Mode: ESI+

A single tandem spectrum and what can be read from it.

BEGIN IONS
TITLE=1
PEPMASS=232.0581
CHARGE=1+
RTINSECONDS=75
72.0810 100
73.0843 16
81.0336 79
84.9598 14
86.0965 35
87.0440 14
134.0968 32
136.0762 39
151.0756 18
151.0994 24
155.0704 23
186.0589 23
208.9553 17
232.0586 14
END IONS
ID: Tentative composition C10H11NNaO4+. Another ion of the same compound would help confirm this.
